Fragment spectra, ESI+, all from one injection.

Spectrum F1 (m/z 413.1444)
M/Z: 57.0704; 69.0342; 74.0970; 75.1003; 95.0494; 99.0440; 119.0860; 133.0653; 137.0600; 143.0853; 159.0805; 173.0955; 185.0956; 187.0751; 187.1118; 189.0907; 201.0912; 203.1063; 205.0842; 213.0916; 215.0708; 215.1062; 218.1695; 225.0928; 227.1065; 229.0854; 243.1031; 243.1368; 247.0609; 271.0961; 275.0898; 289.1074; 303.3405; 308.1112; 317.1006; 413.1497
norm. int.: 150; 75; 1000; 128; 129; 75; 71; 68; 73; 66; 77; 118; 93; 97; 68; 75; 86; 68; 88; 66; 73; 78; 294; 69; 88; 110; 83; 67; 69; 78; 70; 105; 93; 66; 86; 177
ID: Composition C19H25O10+; not identified further. This scan alone may not settle the call. Much of the strong signal is not assigned to this ion. Observed at 3.9 min.

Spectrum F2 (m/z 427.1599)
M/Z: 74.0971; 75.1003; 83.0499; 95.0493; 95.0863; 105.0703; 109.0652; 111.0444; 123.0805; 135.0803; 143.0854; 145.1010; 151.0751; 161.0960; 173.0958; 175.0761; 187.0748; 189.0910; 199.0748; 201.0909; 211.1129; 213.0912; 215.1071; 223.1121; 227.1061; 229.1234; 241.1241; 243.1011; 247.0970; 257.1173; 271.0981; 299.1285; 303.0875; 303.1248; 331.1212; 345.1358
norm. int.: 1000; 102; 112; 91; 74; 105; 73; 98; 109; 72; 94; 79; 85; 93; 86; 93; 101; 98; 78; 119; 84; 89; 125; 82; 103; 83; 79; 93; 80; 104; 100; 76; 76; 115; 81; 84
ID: Tentative composition C20H27O10+. Much of the strong signal is not assigned to this ion. Observed at 4.0 min.

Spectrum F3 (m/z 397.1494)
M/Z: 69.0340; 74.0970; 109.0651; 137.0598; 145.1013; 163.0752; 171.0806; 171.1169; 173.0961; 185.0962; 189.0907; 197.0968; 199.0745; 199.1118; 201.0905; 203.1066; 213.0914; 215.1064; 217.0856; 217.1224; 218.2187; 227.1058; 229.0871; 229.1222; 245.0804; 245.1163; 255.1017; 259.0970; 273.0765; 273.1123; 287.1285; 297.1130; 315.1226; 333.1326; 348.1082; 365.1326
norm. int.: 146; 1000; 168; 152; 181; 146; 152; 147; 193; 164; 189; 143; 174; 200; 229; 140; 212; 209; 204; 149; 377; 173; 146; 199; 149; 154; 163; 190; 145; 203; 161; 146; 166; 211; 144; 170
assignment: C4H5O+; -; C7H9O+; C8H9O2+; C11H13+; C10H11O2+; C12H11O+; C13H15+; C12H13O+; C13H13O+; C12H13O2+; C14H13O+; -; C14H15O+ (C5H10O8 lost); -; C13H15O2+ (C6H10O7 lost); C14H13O2+ (C5H12O7 lost); -; -; C14H17O2+ (C5H8O7 lost); -; -; C14H13O3+ (C5H12O6 lost); C15H17O2+ (C4H8O7 lost); -; -; C16H15O3+ (C3H10O6 lost); C15H15O4+ (C4H10O5 lost); -; C16H17O4+ (C3H8O5 lost); C17H19O4+ (C2H6O5 lost); C18H17O4+ (CH8O5 lost); -; -; -; -
ID: Tentative composition C19H25O9+. Observed at 4.0 min.
Candidates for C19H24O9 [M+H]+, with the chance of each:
- CC(=O)OCC12C(C=C(C)C(=O)C1O)OC1C(O)C(OC(C)=O)C2(C)C12CO2: 20%
- CC1=CC2OC3C(OC(=O)CCC(=O)O)CC(C)(C34CO4)C2(CO)C(O)C1=O: 15%
- CC(=O)OCC12C(C=C(C)C(=O)C1O)OC1C(OC(C)=O)C(O)C2(C)C12CO2: 7%
- CC(=O)OC1C(=O)C(C)=CC2OC3C(O)C(OC(C)=O)C(C)(C34CO4)C21CO: 3%
- something else: 55%

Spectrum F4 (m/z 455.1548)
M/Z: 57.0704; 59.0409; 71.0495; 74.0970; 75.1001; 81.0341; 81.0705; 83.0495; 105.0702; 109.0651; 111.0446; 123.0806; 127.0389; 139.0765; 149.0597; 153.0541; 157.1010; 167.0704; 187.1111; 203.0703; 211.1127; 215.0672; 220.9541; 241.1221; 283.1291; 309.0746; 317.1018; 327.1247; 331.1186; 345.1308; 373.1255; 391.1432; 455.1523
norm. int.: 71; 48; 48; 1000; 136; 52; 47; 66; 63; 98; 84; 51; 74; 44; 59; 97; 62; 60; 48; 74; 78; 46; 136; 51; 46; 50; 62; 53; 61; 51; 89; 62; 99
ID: Small ions: 123.0806 C8H11O+, 111.0446 C6H7O2+, 109.0651 C7H9O+, 105.0702 C8H9+, 83.0495 C5H7O+, 81.0341 C5H5O+, 74.0970 C4H12N+, 57.0704 C4H9+. Formula: undetermined. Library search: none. Observed at 4.0 min.

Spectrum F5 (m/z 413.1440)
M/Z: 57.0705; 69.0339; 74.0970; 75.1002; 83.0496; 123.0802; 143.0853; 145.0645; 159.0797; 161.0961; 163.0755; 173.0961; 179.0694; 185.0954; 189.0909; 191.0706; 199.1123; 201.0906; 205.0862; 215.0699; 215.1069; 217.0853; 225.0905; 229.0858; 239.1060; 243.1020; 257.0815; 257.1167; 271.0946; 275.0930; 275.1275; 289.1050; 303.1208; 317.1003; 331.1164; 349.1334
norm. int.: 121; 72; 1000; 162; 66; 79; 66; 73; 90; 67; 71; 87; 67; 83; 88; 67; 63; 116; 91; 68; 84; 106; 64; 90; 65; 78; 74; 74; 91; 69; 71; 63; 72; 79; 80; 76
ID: Composition C19H25O10+; not identified further. This scan alone may not settle the call. Much of the strong signal is not assigned to this ion. Observed at 4.0 min.

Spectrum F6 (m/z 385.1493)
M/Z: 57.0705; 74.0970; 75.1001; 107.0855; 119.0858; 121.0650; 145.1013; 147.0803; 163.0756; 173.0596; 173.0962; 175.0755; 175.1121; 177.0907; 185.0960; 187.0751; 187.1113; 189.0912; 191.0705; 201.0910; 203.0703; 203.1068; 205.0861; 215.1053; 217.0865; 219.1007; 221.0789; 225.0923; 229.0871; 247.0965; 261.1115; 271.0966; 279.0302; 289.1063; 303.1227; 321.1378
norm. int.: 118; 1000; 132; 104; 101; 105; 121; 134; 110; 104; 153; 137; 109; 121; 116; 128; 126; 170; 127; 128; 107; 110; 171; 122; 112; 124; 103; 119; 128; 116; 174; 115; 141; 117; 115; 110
assignment: C4H9+; -; -; C8H11+; C9H11+; C8H9O+; C11H13+; C10H11O+; C10H11O2+; C11H9O2+; C12H13O+; C11H11O2+; C12H15O+; C11H13O2+; C13H13O+; C12H11O2+ (C6H14O7 lost); -; C12H13O2+ (C6H12O7 lost); C11H11O3+ (C7H14O6 lost); C13H13O2+ (C5H12O7 lost); C12H11O3+ (C6H14O6 lost); C13H15O2+ (C5H10O7 lost); C12H13O3+ (C6H12O6 lost); -; C13H13O3+ (C5H12O6 lost); -; -; C15H13O2+ (C3H12O7 lost); -; C14H15O4+ (C4H10O5 lost); -; C16H15O4+ (C2H10O5 lost); -; -; -; -
ID: Tentative composition C18H25O9+. Observed at 4.1 min.

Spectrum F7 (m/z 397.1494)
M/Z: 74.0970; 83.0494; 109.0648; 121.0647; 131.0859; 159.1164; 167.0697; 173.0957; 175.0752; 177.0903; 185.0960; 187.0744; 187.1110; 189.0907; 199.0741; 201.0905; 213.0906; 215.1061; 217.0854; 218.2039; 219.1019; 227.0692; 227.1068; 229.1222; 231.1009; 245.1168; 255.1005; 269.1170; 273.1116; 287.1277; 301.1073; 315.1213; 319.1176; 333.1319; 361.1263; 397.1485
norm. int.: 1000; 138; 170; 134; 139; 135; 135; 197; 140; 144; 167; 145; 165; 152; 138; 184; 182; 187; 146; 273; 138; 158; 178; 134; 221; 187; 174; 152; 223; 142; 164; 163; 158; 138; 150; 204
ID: Composition C19H25O9+; not identified further. This scan alone may not settle the call. Observed at 4.1 min.

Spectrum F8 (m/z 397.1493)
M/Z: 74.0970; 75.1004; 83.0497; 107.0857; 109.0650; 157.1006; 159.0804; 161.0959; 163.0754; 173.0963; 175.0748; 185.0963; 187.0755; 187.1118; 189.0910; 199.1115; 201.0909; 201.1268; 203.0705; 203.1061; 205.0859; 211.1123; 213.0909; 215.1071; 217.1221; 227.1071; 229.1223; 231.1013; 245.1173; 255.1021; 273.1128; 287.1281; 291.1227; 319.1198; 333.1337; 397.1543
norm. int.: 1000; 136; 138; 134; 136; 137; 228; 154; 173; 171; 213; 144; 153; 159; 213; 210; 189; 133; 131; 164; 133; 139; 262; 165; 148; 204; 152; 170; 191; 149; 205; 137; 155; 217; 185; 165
assignment: -; -; C5H7O+; C8H11+; C7H9O+; -; C11H11O+; C11H13O+; C10H11O2+; C12H13O+; -; C13H13O+; C12H11O2+; C13H15O+; C12H13O2+; C14H15O+ (C5H10O8 lost); C13H13O2+ (C6H12O7 lost); -; C12H11O3+ (C7H14O6 lost); -; C12H13O3+ (C7H12O6 lost); C15H15O+ (C4H10O8 lost); C14H13O2+ (C5H12O7 lost); C14H15O2+ (C5H10O7 lost); C14H17O2+ (C5H8O7 lost); C15H15O2+ (C4H10O7 lost); C15H17O2+ (C4H8O7 lost); -; C15H17O3+ (C4H8O6 lost); C16H15O3+ (C3H10O6 lost); C16H17O4+ (C3H8O5 lost); C17H19O4+ (C2H6O5 lost); C16H19O5+ (C3H6O4 lost); -; C18H21O6+ (CH2O2 + H2O lost); C19H25O9+ precursor
ID: Ion C19H25O9+, likely [M+H]+ of C19H24O9; structure open. Observed at 4.2 min.

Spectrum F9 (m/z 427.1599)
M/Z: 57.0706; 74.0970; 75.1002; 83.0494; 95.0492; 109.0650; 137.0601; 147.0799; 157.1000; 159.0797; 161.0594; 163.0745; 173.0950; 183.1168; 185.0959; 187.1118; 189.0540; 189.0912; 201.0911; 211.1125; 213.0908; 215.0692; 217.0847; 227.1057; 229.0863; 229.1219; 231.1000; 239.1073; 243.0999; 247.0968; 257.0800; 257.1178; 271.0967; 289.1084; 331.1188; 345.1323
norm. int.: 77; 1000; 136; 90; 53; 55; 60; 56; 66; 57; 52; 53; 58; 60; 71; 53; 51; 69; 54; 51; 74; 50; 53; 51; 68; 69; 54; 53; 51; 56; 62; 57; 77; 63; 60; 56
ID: Composition C20H27O10+; not identified further. Another ion of the same compound would help confirm this. Much of the strong signal is not assigned to this ion. Observed at 4.2 min.

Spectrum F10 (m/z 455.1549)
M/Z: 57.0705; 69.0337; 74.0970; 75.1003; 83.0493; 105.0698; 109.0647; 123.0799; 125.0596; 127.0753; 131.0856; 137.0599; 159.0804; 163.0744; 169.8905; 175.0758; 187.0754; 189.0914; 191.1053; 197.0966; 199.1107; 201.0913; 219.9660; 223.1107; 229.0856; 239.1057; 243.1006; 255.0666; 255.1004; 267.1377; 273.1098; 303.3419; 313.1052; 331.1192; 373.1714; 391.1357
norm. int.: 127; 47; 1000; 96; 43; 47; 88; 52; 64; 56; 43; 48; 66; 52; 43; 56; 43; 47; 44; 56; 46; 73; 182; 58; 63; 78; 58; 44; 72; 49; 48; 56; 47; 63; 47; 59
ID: Small ions: 127.0753 C7H11O2+, 125.0596 C7H9O2+, 74.0970 C4H12N+, 57.0705 C4H9+. Formula: undetermined. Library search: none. Observed at 4.3 min.

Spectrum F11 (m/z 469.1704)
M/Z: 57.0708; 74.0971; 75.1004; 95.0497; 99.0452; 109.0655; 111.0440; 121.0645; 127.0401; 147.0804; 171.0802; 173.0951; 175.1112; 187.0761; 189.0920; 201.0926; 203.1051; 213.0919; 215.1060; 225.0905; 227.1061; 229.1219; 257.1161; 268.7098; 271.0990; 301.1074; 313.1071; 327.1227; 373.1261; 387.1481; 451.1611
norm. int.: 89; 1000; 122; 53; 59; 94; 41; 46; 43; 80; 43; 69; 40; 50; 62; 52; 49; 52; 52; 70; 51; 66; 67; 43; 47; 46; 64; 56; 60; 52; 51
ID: Small ions: 109.0655 C7H9O+, 95.0497 C6H7O+, 74.0971 C4H12N+. Formula: undetermined. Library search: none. Observed at 4.3 min.

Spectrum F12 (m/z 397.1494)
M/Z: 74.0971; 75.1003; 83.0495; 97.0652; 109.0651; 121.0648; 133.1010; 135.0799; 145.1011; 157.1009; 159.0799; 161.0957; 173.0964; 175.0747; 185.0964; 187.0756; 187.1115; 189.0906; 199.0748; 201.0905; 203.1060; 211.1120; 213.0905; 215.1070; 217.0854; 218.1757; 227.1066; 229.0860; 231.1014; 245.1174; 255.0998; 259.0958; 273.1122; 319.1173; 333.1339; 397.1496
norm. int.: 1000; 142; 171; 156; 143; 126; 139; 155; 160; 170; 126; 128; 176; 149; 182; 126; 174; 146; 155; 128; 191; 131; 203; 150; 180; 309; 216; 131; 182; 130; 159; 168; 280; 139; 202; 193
assignment: -; -; C5H7O+; C6H9O+; C7H9O+; C8H9O+; C10H13+; -; C11H13+; C12H13+; -; C11H13O+; C12H13O+; -; C13H13O+; C12H11O2+; C13H15O+; -; -; -; -; C15H15O+ (C4H10O8 lost); -; C14H15O2+ (C5H10O7 lost); -; -; C15H15O2+ (C4H10O7 lost); C14H13O3+ (C5H12O6 lost); C14H15O3+ (C5H10O6 lost); C15H17O3+ (C4H8O6 lost); -; -; C16H17O4+ (C3H8O5 lost); -; C18H21O6+ (CH2O2 + H2O lost); C19H25O9+ precursor
ID: Ion C19H25O9+, likely [M+H]+ of C19H24O9; structure open. This scan alone may not settle the call. Observed at 4.3 min.

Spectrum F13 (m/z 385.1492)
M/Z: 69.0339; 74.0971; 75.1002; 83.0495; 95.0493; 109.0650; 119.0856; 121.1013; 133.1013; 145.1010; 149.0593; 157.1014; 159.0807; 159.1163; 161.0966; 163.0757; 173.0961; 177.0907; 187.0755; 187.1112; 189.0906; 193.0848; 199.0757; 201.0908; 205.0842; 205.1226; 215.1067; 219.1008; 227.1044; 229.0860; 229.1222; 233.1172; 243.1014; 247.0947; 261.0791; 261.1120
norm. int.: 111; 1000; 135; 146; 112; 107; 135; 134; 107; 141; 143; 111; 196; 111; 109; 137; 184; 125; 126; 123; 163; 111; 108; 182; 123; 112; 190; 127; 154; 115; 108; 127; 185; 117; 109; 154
assignment: C4H5O+; -; -; C5H7O+; C6H7O+; C7H9O+; C9H11+; C9H13+; C10H13+; C11H13+; C9H9O2+; C12H13+; C11H11O+; -; C11H13O+; C10H11O2+; C12H13O+; C11H13O2+; C12H11O2+ (C6H14O7 lost); -; -; -; C13H11O2+ (C5H14O7 lost); C13H13O2+ (C5H12O7 lost); -; C13H17O2+ (C5H8O7 lost); C14H15O2+ (C4H10O7 lost); -; -; -; C15H17O2+ (C3H8O7 lost); C14H17O3+ (C4H8O6 lost); C15H15O3+ (C3H10O6 lost); -; -; -
ID: Tentative composition C18H25O9+. Observed at 4.3 min.

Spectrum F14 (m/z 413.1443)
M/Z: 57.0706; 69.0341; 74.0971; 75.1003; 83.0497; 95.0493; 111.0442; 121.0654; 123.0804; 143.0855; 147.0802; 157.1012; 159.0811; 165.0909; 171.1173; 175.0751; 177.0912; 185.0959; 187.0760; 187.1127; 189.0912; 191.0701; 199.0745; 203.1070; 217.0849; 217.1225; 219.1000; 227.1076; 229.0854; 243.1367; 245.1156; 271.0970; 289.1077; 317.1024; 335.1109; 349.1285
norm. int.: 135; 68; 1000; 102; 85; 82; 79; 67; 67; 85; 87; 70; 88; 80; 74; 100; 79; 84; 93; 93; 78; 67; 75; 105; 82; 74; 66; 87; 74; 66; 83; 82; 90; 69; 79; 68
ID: Tentative composition C19H25O10+. Much of the strong signal is not assigned to this ion. Observed at 4.4 min.

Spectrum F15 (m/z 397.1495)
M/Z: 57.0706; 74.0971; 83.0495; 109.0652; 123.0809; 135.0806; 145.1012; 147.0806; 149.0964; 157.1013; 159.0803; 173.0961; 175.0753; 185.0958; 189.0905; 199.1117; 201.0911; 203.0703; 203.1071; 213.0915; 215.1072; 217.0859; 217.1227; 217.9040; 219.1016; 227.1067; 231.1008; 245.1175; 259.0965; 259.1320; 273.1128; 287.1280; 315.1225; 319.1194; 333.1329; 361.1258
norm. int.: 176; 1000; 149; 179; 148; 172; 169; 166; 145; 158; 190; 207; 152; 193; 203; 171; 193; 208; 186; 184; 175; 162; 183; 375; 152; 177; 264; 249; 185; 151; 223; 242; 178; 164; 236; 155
assignment: C4H9+; -; C5H7O+; C7H9O+; C8H11O+; C9H11O+; C11H13+; C10H11O+; C10H13O+; C12H13+; C11H11O+; C12H13O+; C11H11O2+; C13H13O+; -; C14H15O+ (C5H10O8 lost); C13H13O2+ (C6H12O7 lost); C12H11O3+ (C7H14O6 lost); C13H15O2+ (C6H10O7 lost); C14H13O2+ (C5H12O7 lost); C14H15O2+ (C5H10O7 lost); C13H13O3+ (C6H12O6 lost); C14H17O2+ (C5H8O7 lost); -; C13H15O3+ (C6H10O6 lost); C15H15O2+ (C4H10O7 lost); -; C15H17O3+ (C4H8O6 lost); C15H15O4+ (C4H10O5 lost); -; C16H17O4+ (C3H8O5 lost); C17H19O4+ (C2H6O5 lost); -; C17H19O6+ (C2H6O3 lost); -; -
ID: Ion C19H25O9+, likely [M+H]+ of C19H24O9; structure open. Observed at 4.4 min.

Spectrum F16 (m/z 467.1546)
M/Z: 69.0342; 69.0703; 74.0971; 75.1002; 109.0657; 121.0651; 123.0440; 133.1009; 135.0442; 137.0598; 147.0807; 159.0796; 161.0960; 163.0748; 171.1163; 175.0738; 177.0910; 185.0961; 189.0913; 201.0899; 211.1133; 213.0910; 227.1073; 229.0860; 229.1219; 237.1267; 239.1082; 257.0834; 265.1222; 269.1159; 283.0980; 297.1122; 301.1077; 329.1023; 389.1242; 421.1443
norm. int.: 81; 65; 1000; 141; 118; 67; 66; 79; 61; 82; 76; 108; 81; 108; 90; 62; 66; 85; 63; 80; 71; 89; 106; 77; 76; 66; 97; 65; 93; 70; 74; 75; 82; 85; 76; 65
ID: Small ions: 147.0807 C10H11O+, 121.0651 C8H9O+, 74.0971 C4H12N+, 69.0703 C5H9+. Formula: undetermined. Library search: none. Observed at 4.4 min.

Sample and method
Source given for the study: environmental samples
Instrument: Q Exactive
Study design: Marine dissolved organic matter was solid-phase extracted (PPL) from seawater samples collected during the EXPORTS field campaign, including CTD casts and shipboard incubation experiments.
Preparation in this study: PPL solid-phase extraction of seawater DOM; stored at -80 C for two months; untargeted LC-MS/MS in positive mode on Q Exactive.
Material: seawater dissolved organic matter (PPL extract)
Setting: CTD cast seawater
Method: LC-MS/MS positive mode, Q Exactive
Study: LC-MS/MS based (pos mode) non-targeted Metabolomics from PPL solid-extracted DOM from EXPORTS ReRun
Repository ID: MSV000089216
